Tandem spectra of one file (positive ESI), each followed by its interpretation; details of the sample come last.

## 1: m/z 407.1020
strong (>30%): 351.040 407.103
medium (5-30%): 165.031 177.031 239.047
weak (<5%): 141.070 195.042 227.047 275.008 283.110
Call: Ion formula probably C16H25O8P2+. RT 4.4 min.
Possible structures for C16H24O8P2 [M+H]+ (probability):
- COP1(=O)OCC2(CO1)COP(=O)(Oc1ccc(C(C)(C)C)cc1)OC2 (in silico), p=0.14
- not listed, p=0.86
Peak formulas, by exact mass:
- 141.070: C11H9+
- 165.031: C5H10O4P+
- 177.031: C6H10O4P+
- 239.047: C11H12O4P+
- 351.040: C12H17O8P2+ (C4H8 lost)
- 407.103: precursor

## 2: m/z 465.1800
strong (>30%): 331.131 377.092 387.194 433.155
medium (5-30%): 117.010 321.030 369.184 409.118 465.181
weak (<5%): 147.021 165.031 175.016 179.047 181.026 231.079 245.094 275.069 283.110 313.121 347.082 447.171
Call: Neutral losses: CH4O to 433.155, C4H8 to 409.118. Formula candidates: C20H35O8P2+ 0.80. The first would be C20H34O8P2 as [M+H]+. Under C20H35O8P2+: fragments: 447.171 C20H33O7P2+, 433.155 C19H31O7P2+, 409.118 C16H27O8P2+, 377.092 C15H23O7P2+, 369.184 C19H30O5P+, 321.030 C11H15O7P2+, 313.121 C15H22O5P+, 245.094 C11H18O4P+, 181.026 C5H10O5P+. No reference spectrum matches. RT 4.3 min.

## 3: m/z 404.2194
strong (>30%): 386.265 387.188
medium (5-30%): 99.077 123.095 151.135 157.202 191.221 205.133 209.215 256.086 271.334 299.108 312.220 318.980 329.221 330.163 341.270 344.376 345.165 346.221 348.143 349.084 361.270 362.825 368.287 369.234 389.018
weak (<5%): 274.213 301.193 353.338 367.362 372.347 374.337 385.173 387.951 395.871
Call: Ion formula probably C22H26N7O+. This scan alone may not settle the call. RT 4.7 min.

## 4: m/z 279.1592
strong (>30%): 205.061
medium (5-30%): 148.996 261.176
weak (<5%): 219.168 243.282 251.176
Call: Composition C16H23O4+; not identified further. This scan alone may not settle the call. Some main peaks are unassigned, so the spectrum may be mixed. RT 4.6 min.

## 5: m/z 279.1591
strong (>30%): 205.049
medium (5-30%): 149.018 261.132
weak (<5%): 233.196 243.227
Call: Composition C16H23O4+; not identified further. This scan alone may not settle the call. Some main peaks are unassigned, so the spectrum may be mixed. RT 4.1 min.

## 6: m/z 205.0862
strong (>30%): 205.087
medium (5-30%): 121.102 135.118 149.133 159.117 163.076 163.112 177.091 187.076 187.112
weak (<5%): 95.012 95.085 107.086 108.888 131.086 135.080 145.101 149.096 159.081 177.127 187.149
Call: Ion formula probably C12H13O3+. This scan alone may not settle the call. RT 4.7 min.

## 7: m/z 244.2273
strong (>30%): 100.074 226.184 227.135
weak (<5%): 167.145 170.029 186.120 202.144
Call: Ion formula probably C14H30NO2+. This scan alone may not settle the call. RT 4.1 min.

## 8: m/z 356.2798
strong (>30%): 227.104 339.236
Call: Ion formula probably C20H38NO4+. Some main peaks are unassigned, so the spectrum may be mixed. RT 4.0 min.

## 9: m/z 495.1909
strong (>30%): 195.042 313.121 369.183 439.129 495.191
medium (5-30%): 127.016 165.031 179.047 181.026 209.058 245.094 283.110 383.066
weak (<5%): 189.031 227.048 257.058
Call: Neutral losses: C4H8 to 439.129. Formula candidates: C21H37O9P2+ 0.86. The first would be C21H36O9P2 as [M+H]+. Under C21H37O9P2+: main product ions: 439.129 C17H29O9P2+, 383.066 C13H21O9P2+, 369.183 C19H30O5P+, 313.121 C15H22O5P+, 283.110 C14H20O4P+, 245.094 C11H18O4P+, 227.048 C10H12O4P+, 209.058 C7H14O5P+, 195.042 C6H12O5P+, 181.026 C5H10O5P+, 179.047 C6H12O4P+, 165.031 C5H10O4P+, 127.016 C2H8O4P+. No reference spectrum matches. RT 4.6 min.

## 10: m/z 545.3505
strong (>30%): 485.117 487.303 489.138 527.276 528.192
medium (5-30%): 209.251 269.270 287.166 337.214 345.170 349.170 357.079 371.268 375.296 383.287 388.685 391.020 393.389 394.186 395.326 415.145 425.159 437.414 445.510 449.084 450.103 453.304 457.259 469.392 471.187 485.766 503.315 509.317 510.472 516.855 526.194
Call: Ion formula probably C31H50N2O4P+. Another ion of the same compound would help confirm this. Some main peaks are unassigned, so the spectrum may be mixed. RT 5.0 min.

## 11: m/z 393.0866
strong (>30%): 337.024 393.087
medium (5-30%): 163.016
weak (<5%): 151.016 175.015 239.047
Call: Neutral losses: C4H8 to 337.024. Formula candidates: C15H23O8P2+ 0.36; C20H19NaO5P+ 0.09. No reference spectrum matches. RT 4.8 min.

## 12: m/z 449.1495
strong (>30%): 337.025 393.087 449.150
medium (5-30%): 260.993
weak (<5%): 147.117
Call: Neutral losses: C4H8 to 393.087. Formula candidates: C19H31O8P2+ 0.11. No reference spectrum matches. RT 4.9 min.

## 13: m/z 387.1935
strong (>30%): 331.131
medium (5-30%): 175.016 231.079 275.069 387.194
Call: Neutral losses: C4H8 to 331.131. Formula candidates: C19H32O6P+ 0.40. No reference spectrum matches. RT 3.9 min.

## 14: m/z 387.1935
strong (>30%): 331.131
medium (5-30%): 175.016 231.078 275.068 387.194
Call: Neutral losses: C4H8 to 331.131. Formula candidates: C19H32O6P+ 0.37. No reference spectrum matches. RT 4.7 min.

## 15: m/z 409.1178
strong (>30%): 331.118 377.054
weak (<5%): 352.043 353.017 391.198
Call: Reads as metal adduct ion. This scan alone may not settle the call. RT 4.3 min.

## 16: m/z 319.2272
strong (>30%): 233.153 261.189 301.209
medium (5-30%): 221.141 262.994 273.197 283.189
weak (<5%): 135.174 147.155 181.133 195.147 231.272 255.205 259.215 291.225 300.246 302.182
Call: Ion formula probably C20H31O3+. Some main peaks are unassigned, so the spectrum may be mixed. RT 4.9 min.

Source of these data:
Acquired on: LTQ Velos ETD
Study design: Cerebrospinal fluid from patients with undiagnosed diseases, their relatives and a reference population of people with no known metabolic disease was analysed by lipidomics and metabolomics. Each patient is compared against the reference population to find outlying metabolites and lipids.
Run type: pooled QC
Method: LC-MS/MS lipidomics, positive mode
Study: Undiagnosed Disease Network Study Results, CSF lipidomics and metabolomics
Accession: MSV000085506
